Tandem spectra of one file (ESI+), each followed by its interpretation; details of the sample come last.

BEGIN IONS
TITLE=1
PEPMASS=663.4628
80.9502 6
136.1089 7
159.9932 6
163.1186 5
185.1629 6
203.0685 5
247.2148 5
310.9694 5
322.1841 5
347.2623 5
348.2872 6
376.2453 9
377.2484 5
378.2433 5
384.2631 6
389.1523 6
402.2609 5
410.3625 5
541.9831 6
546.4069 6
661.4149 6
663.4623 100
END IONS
Tentative composition C33H68NaO11+. This ion alone may not settle the call. It comes off at 7.7 min.

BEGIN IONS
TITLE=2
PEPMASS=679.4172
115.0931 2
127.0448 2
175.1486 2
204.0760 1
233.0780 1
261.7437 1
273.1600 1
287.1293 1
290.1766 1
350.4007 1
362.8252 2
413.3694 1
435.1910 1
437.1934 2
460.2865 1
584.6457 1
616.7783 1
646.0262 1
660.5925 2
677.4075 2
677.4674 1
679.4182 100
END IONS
The ion is C39H60NaO8+. This ion alone may not settle the call. It comes off at 8.3 min.

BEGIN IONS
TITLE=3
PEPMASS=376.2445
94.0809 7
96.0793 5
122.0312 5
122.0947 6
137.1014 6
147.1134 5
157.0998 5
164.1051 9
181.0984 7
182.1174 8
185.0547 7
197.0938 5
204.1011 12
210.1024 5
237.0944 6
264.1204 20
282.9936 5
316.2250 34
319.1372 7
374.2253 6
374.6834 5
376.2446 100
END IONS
Tentative composition C20H35NNaO4+. A better scan would help confirm this. It comes off at 7.6 min.

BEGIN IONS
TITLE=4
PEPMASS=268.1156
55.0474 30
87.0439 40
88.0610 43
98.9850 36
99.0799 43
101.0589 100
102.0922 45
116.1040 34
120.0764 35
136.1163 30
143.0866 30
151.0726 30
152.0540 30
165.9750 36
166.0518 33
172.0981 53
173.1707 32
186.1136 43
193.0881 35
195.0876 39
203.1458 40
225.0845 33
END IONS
Small ions: 87.0439 C4H7O2+. Ranked ion formulas (unconfirmed): C13H18NO5+, score 0.16. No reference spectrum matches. It comes off at 8.4 min.

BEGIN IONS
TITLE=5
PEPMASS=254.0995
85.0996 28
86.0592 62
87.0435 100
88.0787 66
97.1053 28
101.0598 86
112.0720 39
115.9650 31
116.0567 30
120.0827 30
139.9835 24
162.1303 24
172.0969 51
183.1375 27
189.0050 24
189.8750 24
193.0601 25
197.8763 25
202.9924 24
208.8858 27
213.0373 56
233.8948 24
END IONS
Small ions: 87.0435 C4H7O2+, 86.0592 C4H8NO+, 85.0996 C6H13+. No formula scored well. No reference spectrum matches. It comes off at 8.1 min.

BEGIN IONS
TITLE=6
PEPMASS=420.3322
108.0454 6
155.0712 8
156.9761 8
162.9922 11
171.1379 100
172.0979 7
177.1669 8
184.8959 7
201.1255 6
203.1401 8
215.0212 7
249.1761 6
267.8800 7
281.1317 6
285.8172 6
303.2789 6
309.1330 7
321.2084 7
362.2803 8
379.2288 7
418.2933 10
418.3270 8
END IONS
Ranked ion formulas (unconfirmed): C22H46NO6+, score 0.10. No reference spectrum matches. It comes off at 8.4 min.

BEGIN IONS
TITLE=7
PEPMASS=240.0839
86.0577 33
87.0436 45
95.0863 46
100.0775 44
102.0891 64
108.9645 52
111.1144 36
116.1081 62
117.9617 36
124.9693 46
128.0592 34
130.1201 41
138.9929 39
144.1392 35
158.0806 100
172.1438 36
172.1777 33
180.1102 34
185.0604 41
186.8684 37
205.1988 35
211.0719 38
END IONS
Small ions: 100.0775 C5H10NO+, 87.0436 C4H7O2+. No formula scored well. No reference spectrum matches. It comes off at 7.5 min.

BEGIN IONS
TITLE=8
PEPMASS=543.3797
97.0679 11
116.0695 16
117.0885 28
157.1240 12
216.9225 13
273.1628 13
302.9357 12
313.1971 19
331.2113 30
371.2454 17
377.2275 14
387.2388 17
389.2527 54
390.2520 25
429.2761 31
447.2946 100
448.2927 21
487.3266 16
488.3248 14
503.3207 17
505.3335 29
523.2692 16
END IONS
Small ions: 157.1240 C9H17O2+, 116.0695 C5H10NO2+. No formula scored well. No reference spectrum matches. It comes off at 7.8 min.

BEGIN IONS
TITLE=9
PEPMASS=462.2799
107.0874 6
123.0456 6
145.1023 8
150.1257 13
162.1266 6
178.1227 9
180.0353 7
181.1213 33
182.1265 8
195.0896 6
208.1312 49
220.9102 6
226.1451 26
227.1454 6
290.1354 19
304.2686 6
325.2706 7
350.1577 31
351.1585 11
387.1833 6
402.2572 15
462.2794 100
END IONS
Precursor loses C2H4O2 to 402.2572. Small ions: 107.0874 C8H11+. No formula scored well. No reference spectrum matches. It comes off at 7.6 min.

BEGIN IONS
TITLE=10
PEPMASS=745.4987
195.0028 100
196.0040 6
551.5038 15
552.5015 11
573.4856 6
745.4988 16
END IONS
Ion C38H75NaO10P+, likely [M+Na]+ of C38H75O10P; structure open. Estimated probability 0.88. It comes off at 8.2 min.
Annotated peaks: 745.4988: C38H75NaO10P+ precursor; 195.0028: C3H9NaO6P+

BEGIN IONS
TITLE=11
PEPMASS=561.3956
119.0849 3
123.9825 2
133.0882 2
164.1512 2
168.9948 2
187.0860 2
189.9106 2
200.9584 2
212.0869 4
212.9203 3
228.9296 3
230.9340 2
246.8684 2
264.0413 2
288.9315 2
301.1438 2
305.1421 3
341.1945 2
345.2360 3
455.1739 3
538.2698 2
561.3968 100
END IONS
Tentative composition C28H58NaO9+. This ion alone may not settle the call. It comes off at 7.3 min.

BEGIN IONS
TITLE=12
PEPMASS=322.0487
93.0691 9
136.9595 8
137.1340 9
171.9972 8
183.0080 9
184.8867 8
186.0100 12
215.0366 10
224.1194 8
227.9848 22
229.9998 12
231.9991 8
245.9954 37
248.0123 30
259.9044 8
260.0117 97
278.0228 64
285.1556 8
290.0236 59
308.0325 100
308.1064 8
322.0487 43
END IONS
Precursor loses CH4O to 290.0236. Ranked ion formulas (unconfirmed): C13H12N3O5S+, score 0.53. Top candidate: [M+H]+ of C13H11N3O5S. If C13H12N3O5S+: assigned ions: 308.0325 C12H10N3O5S+, 290.0236 C12H8N3O4S+, 278.0228 C11H8N3O4S+, 260.0117 C11H6N3O3S+, 248.0123 C10H6N3O3S+, 93.0691 C7H9+. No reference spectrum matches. It comes off at 8.5 min.

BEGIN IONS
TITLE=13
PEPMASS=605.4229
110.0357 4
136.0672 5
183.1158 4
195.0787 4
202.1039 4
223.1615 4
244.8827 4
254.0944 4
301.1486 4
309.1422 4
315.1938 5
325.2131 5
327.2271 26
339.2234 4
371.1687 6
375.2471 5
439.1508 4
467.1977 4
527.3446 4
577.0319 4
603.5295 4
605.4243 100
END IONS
Tentative composition C30H62NaO10+. This ion alone may not settle the call. It comes off at 7.3 min.

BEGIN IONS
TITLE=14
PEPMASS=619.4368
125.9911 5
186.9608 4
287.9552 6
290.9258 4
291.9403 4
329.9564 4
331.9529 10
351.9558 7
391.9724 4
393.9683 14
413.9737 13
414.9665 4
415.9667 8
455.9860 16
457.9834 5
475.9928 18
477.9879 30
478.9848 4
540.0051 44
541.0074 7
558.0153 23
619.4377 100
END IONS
Tentative composition C31H64NaO10+. This ion alone may not settle the call. Much of the strong signal is not assigned to this ion. It comes off at 7.7 min.

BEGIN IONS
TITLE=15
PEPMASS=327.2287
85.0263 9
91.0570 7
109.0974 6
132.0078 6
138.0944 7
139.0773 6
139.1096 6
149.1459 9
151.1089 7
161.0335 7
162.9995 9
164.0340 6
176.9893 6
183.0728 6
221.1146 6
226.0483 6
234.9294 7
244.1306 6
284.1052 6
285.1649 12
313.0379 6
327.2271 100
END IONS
The ion is C20H32NaO2+. This ion alone may not settle the call. It comes off at 7.5 min.

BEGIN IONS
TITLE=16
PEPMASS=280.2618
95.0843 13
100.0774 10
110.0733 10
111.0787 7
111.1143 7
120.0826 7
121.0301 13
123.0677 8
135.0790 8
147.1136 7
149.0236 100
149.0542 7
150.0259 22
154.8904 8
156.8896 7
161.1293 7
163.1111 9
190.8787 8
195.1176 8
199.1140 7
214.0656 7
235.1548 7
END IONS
No formula scored well. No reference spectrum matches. It comes off at 7.7 min.

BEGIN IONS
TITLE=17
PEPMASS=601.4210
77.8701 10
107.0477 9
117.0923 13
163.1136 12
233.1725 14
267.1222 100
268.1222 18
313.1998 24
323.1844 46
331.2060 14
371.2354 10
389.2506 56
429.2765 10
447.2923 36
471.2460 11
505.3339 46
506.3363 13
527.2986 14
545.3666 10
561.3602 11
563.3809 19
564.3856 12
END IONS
Ranked ion formulas (unconfirmed): C33H62O7P+, score 0.28. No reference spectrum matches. It comes off at 8.3 min.

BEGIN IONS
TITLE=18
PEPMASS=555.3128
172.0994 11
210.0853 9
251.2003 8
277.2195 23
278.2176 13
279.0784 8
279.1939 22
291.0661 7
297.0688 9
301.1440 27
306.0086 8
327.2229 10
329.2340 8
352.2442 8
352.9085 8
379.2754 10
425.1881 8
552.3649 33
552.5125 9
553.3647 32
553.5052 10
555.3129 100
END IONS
Tentative composition C27H48NaO10+. This ion alone may not settle the call. It comes off at 7.2 min.

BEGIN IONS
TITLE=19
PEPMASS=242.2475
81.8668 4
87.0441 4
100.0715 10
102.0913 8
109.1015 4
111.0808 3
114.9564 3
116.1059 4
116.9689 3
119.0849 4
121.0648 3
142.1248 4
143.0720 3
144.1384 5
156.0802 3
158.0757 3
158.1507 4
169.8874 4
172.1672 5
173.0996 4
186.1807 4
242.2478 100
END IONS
The ion is C15H32NO+. A better scan would help confirm this. It comes off at 7.6 min.

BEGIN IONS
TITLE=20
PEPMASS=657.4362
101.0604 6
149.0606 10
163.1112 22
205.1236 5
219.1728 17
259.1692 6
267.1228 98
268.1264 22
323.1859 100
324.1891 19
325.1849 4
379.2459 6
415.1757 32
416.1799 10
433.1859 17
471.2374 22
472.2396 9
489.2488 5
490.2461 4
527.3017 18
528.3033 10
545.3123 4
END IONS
[M+H]+ of C39H60O8; best candidate, uncertain: CC(C)(C)c1cc(CCC(=O)OCC(CO)(CO)COC(=O)CCc2cc(C(C)(C)C)c(O)c(C(C)(C)C)c2)cc(C(C)(C)C)c1O. Estimated probability 0.64. It comes off at 8.3 min.
Ranked candidates for C39H60O8 [M+H]+: CC(C)(C)c1cc(CCC(=O)OCC(CO)(CO)COC(=O)CCc2cc(C(C)(C)C)c(O)c(C(C)(C)C)c2)cc(C(C)(C)C)c1O (64%); CC(C)(C)c1cc(CCC(=O)OCC(C)(COC(=O)CCc2cc(C(C)(C)C)c(O)c(C(C)(C)C)c2)C(O)O)cc(C(C)(C)C)c1O (7%); something else (29%)
Annotated peaks: 545.3123: C31H45O8+ (loss of C8H16); 527.3017: C31H43O7+ (loss of C8H18O); 489.2488: C27H37O8+ (loss of C12H24); 471.2374: C27H35O7+ (loss of C12H26O); 433.1859: C23H29O8+; 415.1757: C23H27O7+; 379.2459: C22H35O5+; 325.1849: C14H29O8+; 323.1859: C18H27O5+; 267.1228: C14H19O5+; 259.1692: C17H23O2+; 219.1728: C15H23O+; 205.1236: C13H17O2+; 163.1112: C11H15O+; 149.0606: C9H9O2+; 101.0604: C5H9O2+

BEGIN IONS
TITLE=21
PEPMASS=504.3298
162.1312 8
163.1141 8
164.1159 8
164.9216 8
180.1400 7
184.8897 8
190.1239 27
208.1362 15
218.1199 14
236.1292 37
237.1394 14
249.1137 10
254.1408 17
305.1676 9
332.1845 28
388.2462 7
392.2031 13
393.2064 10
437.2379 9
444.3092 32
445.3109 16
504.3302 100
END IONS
Tentative composition C27H47NNaO6+. Estimated probability 0.61. It comes off at 8.5 min.
Annotated peaks: 504.3302: C27H47NNaO6+ precursor; 444.3092: C25H43NNaO4+ (loss of C2H4O2); 392.2031: C19H31NNaO6+ (loss of C8H16); 388.2462: C21H35NNaO4+ (loss of C6H12O2); 332.1845: C17H27NNaO4+ (loss of C10H20O2); 254.1408: C13H20NO4+; 249.1137: C14H17O4+; 236.1292: C13H18NO3+; 218.1199: C13H16NO2+; 190.1239: C12H16NO+; 180.1400: C11H18NO+

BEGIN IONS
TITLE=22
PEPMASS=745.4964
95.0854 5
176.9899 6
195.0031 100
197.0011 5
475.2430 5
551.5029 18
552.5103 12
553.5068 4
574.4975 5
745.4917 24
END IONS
Ion C38H75NaO10P+, likely [M+Na]+ of C38H75O10P; structure open. Likely class: Glycerophospholipids. Estimated probability 0.90. It comes off at 7.7 min.
Annotated peaks: 745.4917: C38H75NaO10P+ precursor; 475.2430: C21H41NaO8P+; 95.0854: C7H11+

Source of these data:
Source given for the study: environmental samples
Acquired on: maXis
Preparation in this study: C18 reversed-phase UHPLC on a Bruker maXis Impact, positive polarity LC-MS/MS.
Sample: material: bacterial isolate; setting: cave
Dataset: Cave Bacteria Metabolic Profiling
